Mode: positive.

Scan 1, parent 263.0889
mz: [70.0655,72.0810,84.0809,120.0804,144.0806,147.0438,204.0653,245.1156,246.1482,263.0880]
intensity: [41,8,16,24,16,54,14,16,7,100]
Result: Small ions: 144.0806 C10H10N+, 120.0804 C8H10N+, 84.0809 C5H10N+, 72.0810 C4H10N+, 70.0655 C4H8N+. It comes off at 2.6 min.

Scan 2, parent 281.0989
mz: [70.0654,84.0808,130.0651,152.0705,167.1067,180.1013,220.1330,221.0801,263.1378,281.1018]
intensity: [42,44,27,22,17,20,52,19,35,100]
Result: Small ions: 152.0705 C8H10NO2+, 130.0651 C9H8N+, 70.0654 C4H8N+. It comes off at 2.5 min.

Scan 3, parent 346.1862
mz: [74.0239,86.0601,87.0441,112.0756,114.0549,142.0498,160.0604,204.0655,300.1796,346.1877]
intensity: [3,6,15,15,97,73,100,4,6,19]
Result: Small ions: 142.0498 C6H8NO3+, 114.0549 C5H8NO2+, 112.0756 C6H10NO+, 87.0441 C4H7O2+, 86.0601 C4H8NO+. It comes off at 2.6 min.

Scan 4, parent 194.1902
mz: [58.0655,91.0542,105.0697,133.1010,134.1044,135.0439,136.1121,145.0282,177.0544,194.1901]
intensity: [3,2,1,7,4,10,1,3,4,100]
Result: Small ions: 136.1121 C9H14N+, 58.0655 C3H8N+. It comes off at 2.5 min.

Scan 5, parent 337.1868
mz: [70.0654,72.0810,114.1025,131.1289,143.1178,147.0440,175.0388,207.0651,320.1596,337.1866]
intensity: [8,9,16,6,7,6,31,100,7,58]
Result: Likely Sinapoylagmatine, COc1cc(C=CC(=O)NCCCCN=C(N)N)cc(OC)c1O or a close isomer (C16H24N4O4, [M+H]+). It comes off at 2.5 min.
Possible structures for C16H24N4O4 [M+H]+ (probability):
  Sinapoylagmatine, COc1cc(C=CC(=O)NCCCCN=C(N)N)cc(OC)c1O (0.33)
  not listed (0.67)
Fragment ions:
  70.0654 C4H8N+
  72.0810 C4H10N+
  114.1025 C5H12N3+
  131.1289 C5H15N4+
  143.1178 C7H15N2O+ loss of C9H10N2O3
  147.0440 C9H7O2+ loss of C7H18N4O2
  175.0388 C10H7O3+ loss of C6H18N4O
  207.0651 C11H11O4+ loss of C5H14N4
  320.1596 C16H22N3O4+ loss of NH3
  337.1866 C16H25N4O4+ precursor

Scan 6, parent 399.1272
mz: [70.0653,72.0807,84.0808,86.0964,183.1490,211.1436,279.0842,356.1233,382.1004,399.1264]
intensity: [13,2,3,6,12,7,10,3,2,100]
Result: [M+Na]+ of C17H20N4O6, probably Riboflavin, Cc1cc2nc3c(=O)[nH]c(=O)nc-3n(CC(O)C(O)C(O)CO)c2cc1C. It comes off at 2.5 min.
Possible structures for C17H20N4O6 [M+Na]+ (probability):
  Riboflavin, Cc1cc2nc3c(=O)[nH]c(=O)nc-3n(CC(O)C(O)C(O)CO)c2cc1C (0.73)
  not listed (0.27)
Fragment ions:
  70.0653 C4H8N+
  72.0807 C4H10N+
  84.0808 C5H10N+
  86.0964 C5H12N+
  382.1004 C17H17N3NaO6+ loss of NH3
  399.1264 C17H20N4NaO6+ precursor

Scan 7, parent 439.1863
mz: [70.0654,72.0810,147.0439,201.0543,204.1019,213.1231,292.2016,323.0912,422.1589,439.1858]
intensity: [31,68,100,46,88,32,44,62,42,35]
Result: Ion formula probably C24H27N2O6+. A better scan would help confirm this. It comes off at 2.6 min.
Fragment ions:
  70.0654 C4H8N+
  72.0810 C4H10N+
  147.0439 C9H7O2+
  201.0543 C12H9O3+
  204.1019 C12H14NO2+
  213.1231 C10H17N2O3+
  323.0912 C19H15O5+ loss of C5H12N2O
  422.1589 C24H24NO6+ loss of NH3
  439.1858 C24H27N2O6+ precursor

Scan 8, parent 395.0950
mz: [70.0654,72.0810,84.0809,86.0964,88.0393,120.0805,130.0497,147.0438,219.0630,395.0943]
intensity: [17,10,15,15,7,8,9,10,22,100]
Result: Losses from the precursor: C6H8O6 to 219.0630. Small ions: 130.0497 C5H8NO3+, 120.0805 C8H10N+, 88.0393 C3H6NO2+, 86.0964 C5H12N+, 84.0809 C5H10N+, 72.0810 C4H10N+, 70.0654 C4H8N+. It comes off at 2.5 min.

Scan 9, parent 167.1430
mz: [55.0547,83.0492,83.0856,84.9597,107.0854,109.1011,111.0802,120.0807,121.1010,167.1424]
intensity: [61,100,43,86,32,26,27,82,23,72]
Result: Losses from the precursor: C2H6O to 121.1010, C4H8 to 111.0802. Small ions: 121.1010 C9H13+, 111.0802 C7H11O+, 109.1011 C8H13+, 107.0854 C8H11+, 83.0856 C6H11+, 83.0492 C5H7O+, 55.0547 C4H7+. It comes off at 2.6 min.

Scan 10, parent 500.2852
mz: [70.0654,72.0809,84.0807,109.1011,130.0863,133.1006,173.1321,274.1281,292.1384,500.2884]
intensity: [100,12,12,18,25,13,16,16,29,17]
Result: Ranked ion formulas (unconfirmed): C25H42NO9+, score 0.82. Assuming C25H42NO9+: fragments: 292.1384 C12H22NO7+, 274.1281 C12H20NO6+, 173.1321 C13H17+, 133.1006 C10H13+, 109.1011 C8H13+. It comes off at 2.5 min.

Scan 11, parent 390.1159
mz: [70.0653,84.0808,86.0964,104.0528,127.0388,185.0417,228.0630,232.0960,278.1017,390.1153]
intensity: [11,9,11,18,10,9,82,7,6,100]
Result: Losses from the precursor: C6H10O5 to 228.0630. Small ions: 127.0388 C6H7O3+, 86.0964 C5H12N+, 84.0808 C5H10N+, 70.0653 C4H8N+. It comes off at 2.6 min.

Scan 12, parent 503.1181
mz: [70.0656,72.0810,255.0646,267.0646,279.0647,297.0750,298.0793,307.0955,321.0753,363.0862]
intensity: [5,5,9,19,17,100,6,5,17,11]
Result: [M+H]+ of C24H22O12; best candidate, uncertain: O=C(O)CC(=O)OCC1OC(c2c(O)ccc3c(=O)c(-c4ccc(O)cc4)coc23)C(O)C(O)C1O. It comes off at 2.5 min.
Possible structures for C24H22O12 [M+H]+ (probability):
  O=C(O)CC(=O)OCC1OC(c2c(O)ccc3c(=O)c(-c4ccc(O)cc4)coc23)C(O)C(O)C1O (0.53)
  not listed (0.47)
Fragment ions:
  255.0646 C15H11O4+
  267.0646 C16H11O4+
  279.0647 C17H11O4+
  297.0750 C17H13O5+
  307.0955 C19H15O4+ loss of C5H8O8
  321.0753 C19H13O5+ loss of C5H10O7
  363.0862 C21H15O6+ loss of C3H8O6

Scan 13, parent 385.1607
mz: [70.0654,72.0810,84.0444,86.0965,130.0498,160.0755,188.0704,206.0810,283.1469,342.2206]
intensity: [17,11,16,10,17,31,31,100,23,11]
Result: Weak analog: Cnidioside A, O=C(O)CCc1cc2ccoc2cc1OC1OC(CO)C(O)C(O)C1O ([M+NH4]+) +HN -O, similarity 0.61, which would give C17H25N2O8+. Ranked ion formulas (unconfirmed): C18H29N2O3S2+, score 0.51; C17H25N2O8+, score 0.13. The first would be C18H28N2O3S2 as [M+H]+. Assuming C18H29N2O3S2+: main product ions: 283.1469 C14H23N2O2S+, 206.0810 C11H12NO3+, 188.0704 C11H10NO2+, 160.0755 C10H10NO+, 130.0498 C5H8NO3+, 86.0965 C5H12N+, 84.0444 C4H6NO+, 72.0810 C4H10N+, 70.0654 C4H8N+. It comes off at 2.6 min.

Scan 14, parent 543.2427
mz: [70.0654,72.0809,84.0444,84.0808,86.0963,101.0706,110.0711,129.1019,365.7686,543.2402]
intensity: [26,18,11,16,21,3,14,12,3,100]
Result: Small ions: 110.0711 C5H8N3+, 101.0706 C4H9N2O+, 86.0963 C5H12N+, 84.0808 C5H10N+, 84.0444 C4H6NO+, 72.0809 C4H10N+, 70.0654 C4H8N+. It comes off at 2.6 min.

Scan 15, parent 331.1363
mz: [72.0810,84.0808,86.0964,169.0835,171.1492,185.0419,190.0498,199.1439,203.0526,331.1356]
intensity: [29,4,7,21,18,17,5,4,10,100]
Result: Losses from the precursor: C6H10O5 to 169.0835. Small ions: 86.0964 C5H12N+, 84.0808 C5H10N+, 72.0810 C4H10N+. It comes off at 2.6 min.

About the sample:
Source given for the study: C57BL/6N
Acquired on: Q Exactive
Method: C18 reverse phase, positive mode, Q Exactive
Time: pre sleep deprivation
Extract: methanol-water (1:1)
Material: control food
Latitude and longitude as deposited: 42.06 N, 87.67 W
Data set: ONR Primary - Stool
